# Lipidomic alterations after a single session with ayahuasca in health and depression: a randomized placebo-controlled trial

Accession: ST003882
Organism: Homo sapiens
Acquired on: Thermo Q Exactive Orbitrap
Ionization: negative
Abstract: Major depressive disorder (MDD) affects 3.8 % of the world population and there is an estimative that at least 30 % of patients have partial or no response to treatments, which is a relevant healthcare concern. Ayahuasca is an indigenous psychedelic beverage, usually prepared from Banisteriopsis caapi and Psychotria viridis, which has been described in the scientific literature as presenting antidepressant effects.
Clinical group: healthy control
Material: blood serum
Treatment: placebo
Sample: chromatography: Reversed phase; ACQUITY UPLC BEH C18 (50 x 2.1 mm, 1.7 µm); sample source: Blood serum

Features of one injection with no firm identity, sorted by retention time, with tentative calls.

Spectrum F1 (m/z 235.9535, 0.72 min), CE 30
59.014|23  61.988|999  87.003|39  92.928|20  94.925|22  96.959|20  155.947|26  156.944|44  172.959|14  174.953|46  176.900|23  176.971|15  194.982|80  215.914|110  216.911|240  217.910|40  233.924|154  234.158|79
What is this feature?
Likely inorganic or metal-containing ion. Estimated probability 0.80.

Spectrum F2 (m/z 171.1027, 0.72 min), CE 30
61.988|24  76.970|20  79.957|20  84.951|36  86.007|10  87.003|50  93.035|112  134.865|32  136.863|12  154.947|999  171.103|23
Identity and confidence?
Best ion formula, uncertain: C9H15O3-. Some main peaks are unassigned, so the spectrum may be mixed. The spectrum may be mixed.

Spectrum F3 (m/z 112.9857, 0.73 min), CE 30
68.996|999 [CF3- (CO2 lost)]  69.035|29  69.999|11  85.029|15  95.952|34  110.976|24  111.020|22  112.985|58 [C2F3O2- (precursor)]
Annotation?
Tentatively Trifluoroacetic acid, O=C(O)C(F)(F)F (C2HF3O2, [M-H]-). Likely class: Carboxylic acids and derivatives. Estimated probability 0.69.
Candidates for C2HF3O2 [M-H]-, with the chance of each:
Trifluoroacetic acid, O=C(O)C(F)(F)F, p=69%
none of these, p=31%

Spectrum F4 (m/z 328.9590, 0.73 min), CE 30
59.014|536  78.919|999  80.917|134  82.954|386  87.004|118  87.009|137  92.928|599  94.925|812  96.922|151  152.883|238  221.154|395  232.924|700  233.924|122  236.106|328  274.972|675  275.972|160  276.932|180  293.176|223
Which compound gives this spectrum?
Likely inorganic or metal-containing ion. Estimated probability 0.80.

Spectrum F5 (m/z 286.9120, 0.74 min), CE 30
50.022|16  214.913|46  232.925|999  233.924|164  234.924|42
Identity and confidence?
Likely inorganic or metal-containing ion. Estimated probability 0.80.

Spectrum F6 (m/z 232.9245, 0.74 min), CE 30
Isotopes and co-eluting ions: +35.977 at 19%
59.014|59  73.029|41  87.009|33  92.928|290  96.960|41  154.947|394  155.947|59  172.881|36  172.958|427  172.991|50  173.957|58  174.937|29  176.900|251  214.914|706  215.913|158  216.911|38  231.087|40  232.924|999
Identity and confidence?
Likely inorganic or metal-containing ion. Estimated probability 0.80.

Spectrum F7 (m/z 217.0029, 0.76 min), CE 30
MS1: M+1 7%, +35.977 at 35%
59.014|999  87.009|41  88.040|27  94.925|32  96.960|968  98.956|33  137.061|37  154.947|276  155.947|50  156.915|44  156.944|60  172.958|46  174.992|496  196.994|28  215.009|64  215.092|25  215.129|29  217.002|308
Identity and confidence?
Neutral losses: C2H2O to 174.992. Low-mass fragments fit 59.014 C2H3O2-. No formula scored well. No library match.

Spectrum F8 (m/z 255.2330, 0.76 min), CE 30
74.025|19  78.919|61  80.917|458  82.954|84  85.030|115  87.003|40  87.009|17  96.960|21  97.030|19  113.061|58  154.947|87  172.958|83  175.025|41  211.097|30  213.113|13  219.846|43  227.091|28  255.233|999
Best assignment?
C16H31O2-; most likely C16H32O2 as [M-H]-. No structure assigned. The spectrum may be mixed.
